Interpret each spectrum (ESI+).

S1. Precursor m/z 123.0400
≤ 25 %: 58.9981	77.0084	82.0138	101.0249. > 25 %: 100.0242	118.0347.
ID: Reads as magnesium adduct ion (MgC4H7N2O+). RT = 0.2 min

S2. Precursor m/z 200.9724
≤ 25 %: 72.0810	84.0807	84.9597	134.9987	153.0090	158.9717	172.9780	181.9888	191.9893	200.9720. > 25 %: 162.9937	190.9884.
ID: Reads as magnesium adduct ion (MgC8H3NO2S+). RT = 0.2 min

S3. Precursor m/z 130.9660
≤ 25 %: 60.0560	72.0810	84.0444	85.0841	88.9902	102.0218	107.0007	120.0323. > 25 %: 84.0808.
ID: Reads as iron adduct ion (FeC2H5NO2+). A better scan would help confirm this. RT = 0.2 min

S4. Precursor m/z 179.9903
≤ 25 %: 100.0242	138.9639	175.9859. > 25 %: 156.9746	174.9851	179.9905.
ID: Likely inorganic or metal-containing ion. RT = 0.3 min

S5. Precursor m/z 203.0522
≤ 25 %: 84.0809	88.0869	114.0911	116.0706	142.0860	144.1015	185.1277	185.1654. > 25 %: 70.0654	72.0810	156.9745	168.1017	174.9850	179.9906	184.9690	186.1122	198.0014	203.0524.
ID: No annotation. RT = 0.3 min

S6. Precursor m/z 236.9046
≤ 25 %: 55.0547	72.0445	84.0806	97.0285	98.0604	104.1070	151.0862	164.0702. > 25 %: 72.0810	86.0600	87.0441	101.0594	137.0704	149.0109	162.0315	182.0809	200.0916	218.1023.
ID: Not annotated. RT = 0.3 min

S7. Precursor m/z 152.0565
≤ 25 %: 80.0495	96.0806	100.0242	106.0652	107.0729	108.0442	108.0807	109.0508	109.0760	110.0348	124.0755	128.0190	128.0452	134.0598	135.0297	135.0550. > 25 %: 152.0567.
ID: Composition C5H6N5O+; not identified further. RT = 0.3 min

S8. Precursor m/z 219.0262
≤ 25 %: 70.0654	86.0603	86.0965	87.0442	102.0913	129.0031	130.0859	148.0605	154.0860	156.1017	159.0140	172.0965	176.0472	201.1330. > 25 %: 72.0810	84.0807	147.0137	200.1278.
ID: Low-mass fragments fit 86.0603 C4H8NO+, 70.0654 C4H8N+. RT = 0.3 min

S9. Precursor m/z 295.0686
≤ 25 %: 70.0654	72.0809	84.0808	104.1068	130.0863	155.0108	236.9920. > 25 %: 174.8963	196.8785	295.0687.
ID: Low-mass fragments fit 130.0863 C6H12NO2+, 104.1068 C5H14NO+, 84.0808 C5H10N+, 70.0654 C4H8N+. RT = 0.3 min

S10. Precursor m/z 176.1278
≤ 25 %: 55.0547 [C4H7+]	58.0655 [C3H8N+]	60.0560	70.0653 [C4H8N+]	72.0810 [C4H10N+]	76.0758 [C3H10NO+]	83.0492 [C5H7O+]	86.0600 [C4H8NO+]	87.0440 [C4H7O2+]	112.0755 [C6H10NO+]	112.1119 [C7H14N+]	116.0705 [C5H10NO2+]	130.0862 [C6H12NO2+]	158.0811	158.1174 [C8H16NO2+]. > 25 %: 101.0596 [C5H9O2+]	140.1068 [C8H14NO+]	176.1279 [C8H18NO3+ precursor].
ID: [M+H]+ of C8H17NO3; best candidate, uncertain: 5-(2-hydroxypropylamino)pentanoic acid, CC(O)CNCCCCC(=O)O. RT = 0.3 min.
Chance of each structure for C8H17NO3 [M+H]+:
- 0.62 5-(2-hydroxypropylamino)pentanoic acid, CC(O)CNCCCCC(=O)O
- 0.09 5-(3-hydroxypropylamino)pentanoic acid, O=C(O)CCCCNCCCO
- 0.29 something else

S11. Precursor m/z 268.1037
≤ 25 %: 150.0548 [C8H8NO2+]	152.0566 [C5H6N5O+]	268.1017 [C10H14N5O4+ precursor]. > 25 %: 136.0616 [C5H6N5+ protonated adenine].
ID: [M+H]+ of C10H13N5O4, probably Adenosine, Nc1ncnc2c1ncn2C1OC(CO)C(O)C1O. Class: Purine nucleosides. RT = 0.4 min.
Chance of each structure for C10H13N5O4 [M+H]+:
- 0.76 Adenosine, Nc1ncnc2c1ncn2C1OC(CO)C(O)C1O
- 0.24 something else

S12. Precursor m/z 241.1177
≤ 25 %: 55.0547 [C4H7+]	70.0654 [C4H8N+]	82.0653 [C5H8N+]	84.0807 [C5H10N+]	87.0440 [C4H7O2+]	101.0596 [C5H9O2+]	124.0758 [C7H10NO+]	126.0916 [C7H12NO+]	140.0339 [C6H6NO3+]	141.0655 [C6H9N2O2+]	152.0703 [C8H10NO2+]	155.0813 [C7H11N2O2+]	194.0810 [C10H12NO3+]	195.1122 [C10H15N2O2+]	196.1091	223.1073 [C11H15N2O3+]	224.0902. > 25 %: 241.1178 [C11H17N2O4+ precursor].
ID: Composition C11H17N2O4+; not identified further. RT = 0.4 min

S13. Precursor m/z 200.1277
≤ 25 %: 70.0654 [C4H8N+]	72.0810 [C4H10N+]	84.0446 [C4H6NO+]	84.0808 [C5H10N+]	86.0600 [C4H8NO+]	87.0441 [C4H7O2+]	98.0965 [C6H12N+]	128.0703 [C6H10NO2+]	140.1070 [C8H14NO+]	142.0860 [C7H12NO2+]	154.0859 [C8H12NO2+]	154.0973	154.1226 [C9H16NO+]	182.0446	182.0782	182.0943 [C10H14O3+•]	182.1167 [C10H16NO2+]. > 25 %: 200.1277 [C10H18NO3+ precursor].
ID: Likely formula C10H17NO3 ([M+H]+, ion C10H18NO3+). RT = 0.4 min

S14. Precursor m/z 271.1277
≤ 25 %: 68.0498 [C4H6N+]	70.0654 [C4H8N+]	84.0808 [C5H10N+]	87.0441 [C4H7O2+]	101.0595 [C5H9O2+]	116.0704 [C5H10NO2+]	122.0689	128.0704 [C6H10NO2+]	132.0654 [C5H10NO3+]	141.0659 [C6H9N2O2+]	170.0812 [C8H12NO3+]	171.0766 [C7H11N2O3+]	225.1241 [C11H17N2O3+]	252.1224	253.1232	254.1027 [C12H16NO5+]. > 25 %: 121.0646 [C8H9O+]	271.1288 [C12H19N2O5+ precursor].
ID: Tentative composition C12H19N2O5+. RT = 0.4 min

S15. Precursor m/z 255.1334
≤ 25 %: 69.0448 [C3H5N2+]	70.0653 [C4H8N+]	84.0807 [C5H10N+]	87.0440 [C4H7O2+]	101.0596 [C5H9O2+]	102.0549 [C4H8NO2+]	126.0547 [C6H8NO2+]	140.0706 [C7H10NO2+]	141.0656 [C6H9N2O2+]	155.0809 [C7H11N2O2+]	168.0653 [C8H10NO3+]	169.0970 [C8H13N2O2+]	209.1283 [C11H17N2O2+]	210.0761 [C10H12NO4+]	237.0859	237.1237 [C12H17N2O3+]	238.1076 [C12H16NO4+]. > 25 %: 255.1337 [C12H19N2O4+ precursor].
ID: Composition C12H19N2O4+; not identified further. A better scan would help confirm this. RT = 0.4 min

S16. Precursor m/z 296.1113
≤ 25 %: 55.0548 [C4H7+]	70.0653 [C4H8N+]	84.0808 [C5H10N+]	87.0440 [C4H7O2+]	100.0758 [C5H10NO+]	101.0598 [C5H9O2+]	116.0704 [C5H10NO2+]	134.0599 [C8H8NO+]	136.0756 [C8H10NO+]	147.0461	165.0540 [C9H9O3+]	166.0860 [C9H12NO2+]	181.0609	182.0808 [C9H12NO3+]	278.1016 [C14H16NO5+]. > 25 %: 128.0703 [C6H10NO2+]	250.1069 [C13H16NO4+]	296.1147 [C14H18NO6+ precursor].
ID: Likely formula C14H17NO6 ([M+H]+, ion C14H18NO6+). RT = 0.4 min

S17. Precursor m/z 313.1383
≤ 25 %: 55.0546 [C4H7+]	70.0653 [C4H8N+]	84.0809 [C5H10N+]	87.0441 [C4H7O2+]	101.0600 [C5H9O2+]	150.0910 [C9H12NO+]	152.0711 [C8H10NO2+]	195.0761 [C9H11N2O3+]	197.1272	209.0922 [C10H13N2O3+]	213.0868 [C9H13N2O4+]	227.1025 [C10H15N2O4+]	250.1077 [C13H16NO4+]	278.1028 [C14H16NO5+]	295.0968	295.1288 [C14H19N2O5+]	296.1130 [C14H18NO6+]. > 25 %: 313.1393 [C14H21N2O6+ precursor].
ID: Tentative composition C14H21N2O6+. A better scan would help confirm this. RT = 0.4 min.
Chance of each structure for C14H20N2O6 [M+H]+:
- 0.12 CC(C)(C)OC(=O)N1CCCC1C(=O)ON1C(=O)CCC1=O
- 0.88 something else

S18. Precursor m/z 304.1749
≤ 25 %: 70.0653 [C4H8N+]	84.0809 [C5H10N+]	86.0601 [C4H8NO+]	86.0963 [C5H12N+]	87.0441 [C4H7O2+]	101.0596 [C5H9O2+]	112.0757 [C6H10NO+]	116.0705 [C5H10NO2+]	128.0707 [C6H10NO2+]	130.0864 [C6H12NO2+]	142.0860 [C7H12NO2+]	143.1172	144.1018 [C7H14NO2+]	158.1173 [C8H16NO2+]	174.1123 [C8H16NO3+]	267.1327	286.1669. > 25 %: 304.1758 [C14H26NO6+ precursor].
ID: Likely formula C14H25NO6 ([M+H]+, ion C14H26NO6+). RT = 0.4 min

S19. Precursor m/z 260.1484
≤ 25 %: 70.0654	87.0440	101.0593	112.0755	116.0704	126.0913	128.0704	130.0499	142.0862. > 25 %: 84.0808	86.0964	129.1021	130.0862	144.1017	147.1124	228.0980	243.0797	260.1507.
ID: Formula candidates: C12H22NO5+ (score 0.82, explains 74%). If right, neutral C12H21NO5, [M+H]+. Assuming C12H22NO5+: assigned ions: 144.1017 C7H14NO2+, 142.0862 C7H12NO2+, 130.0862 C6H12NO2+, 130.0499 C5H8NO3+, 128.0704 C6H10NO2+, 126.0913 C7H12NO+, 116.0704 C5H10NO2+, 112.0755 C6H10NO+, 101.0593 C5H9O2+, 87.0440 C4H7O2+, 86.0964 C5H12N+, 84.0808 C5H10N+, 70.0654 C4H8N+. RT = 0.4 min

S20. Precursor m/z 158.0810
≤ 25 %: 70.0654 [C4H8N+]	84.0808 [C5H10N+]	86.0601 [C4H8NO+]	98.0598 [C5H8NO+]	98.0964	101.0596 [C5H9O2+]	112.0755 [C6H10NO+]	112.1118	114.0549 [C5H8NO2+]	140.0704 [C7H10NO2+]	140.1063. > 25 %: 158.0811 [C7H12NO3+ precursor].
ID: Composition C7H12NO3+; not identified further. A better scan would help confirm this. RT = 0.4 min

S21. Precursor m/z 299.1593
≤ 25 %: 55.0547 [C4H7+]	70.0654 [C4H8N+]	84.0809 [C5H10N+]	87.0441 [C4H7O2+]	101.0596 [C5H9O2+]	116.0705 [C5H10NO2+]	118.0860 [C5H12NO2+]	128.0705 [C6H10NO2+]	130.0859 [C6H12NO2+]	164.1066 [C10H14NO+]	181.0977 [C9H13N2O2+]	199.1073 [C9H15N2O3+]	213.0870 [C9H13N2O4+]	253.1554 [C13H21N2O3+]	255.1334 [C12H19N2O4+]	281.1137	281.1496 [C14H21N2O4+]. > 25 %: 299.1601 [C14H23N2O5+ precursor].
ID: Tentative composition C14H23N2O5+. A better scan would help confirm this. RT = 0.4 min

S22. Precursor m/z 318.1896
≤ 25 %: 72.0811 [C4H10N+]	84.0809 [C5H10N+]	86.0966 [C5H12N+]	101.0593 [C5H9O2+]	112.0756 [C6H10NO+]	116.0701 [C5H10NO2+]	142.0859 [C7H12NO2+]	144.1014 [C7H14NO2+]	158.1173 [C8H16NO2+]	164.1067 [C10H14NO+]	171.1494	174.1124 [C8H16NO3+]	200.1278 [C10H18NO3+]	202.1076 [C9H16NO4+]	255.1353	282.1691 [C15H24NO4+]	300.1797 [C15H26NO5+]. > 25 %: 318.1907 [C15H28NO6+ precursor].
ID: Tentative composition C15H28NO6+. A better scan would help confirm this. RT = 0.5 min.
Chance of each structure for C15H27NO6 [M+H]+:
- 0.15 CC(C)C(O)(C(=O)OCC1CC[N+]2([O-])CCC(O)C12)C(C)O
- 0.10 CC(C)C(O)(C(=O)OC1CC[N+]2([O-])CCC(CO)C12)C(C)O
- 0.75 something else

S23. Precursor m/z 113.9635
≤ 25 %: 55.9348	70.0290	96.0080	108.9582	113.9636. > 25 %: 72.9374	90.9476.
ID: Reads as iron adduct ion (FeC2H4NO+). RT = 0.5 min

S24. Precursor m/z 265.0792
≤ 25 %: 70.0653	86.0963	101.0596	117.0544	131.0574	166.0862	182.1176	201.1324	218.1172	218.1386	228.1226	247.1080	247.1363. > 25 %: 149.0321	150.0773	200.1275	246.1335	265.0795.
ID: Composition C10H14N2NaO5+; not identified further. RT = 0.5 min

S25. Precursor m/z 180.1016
≤ 25 %: 135.0997. > 25 %: 134.0963 [C9H12N+]	180.1016 [C10H14NO2+ precursor].
ID: [M+H]+ of C10H13NO2; best candidate, uncertain: N-Methylphenylalanine, CNC(Cc1ccccc1)C(=O)O. RT = 0.5 min.
Chance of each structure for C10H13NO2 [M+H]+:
- 0.56 N-Methylphenylalanine, CNC(Cc1ccccc1)C(=O)O
- 0.44 something else

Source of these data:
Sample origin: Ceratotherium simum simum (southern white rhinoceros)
MS platform: Q Exactive
Material: feces
Latitude and longitude as deposited: 32.88 N, 117.23 W
Setting: zoo
Method: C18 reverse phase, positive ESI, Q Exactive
Sex: female
Health: healthy
Extract: methanol-water (1:1)
Project: SD Zoo - Rhino fecal samples 2019
Keywords: Rhino, fecal
MassIVE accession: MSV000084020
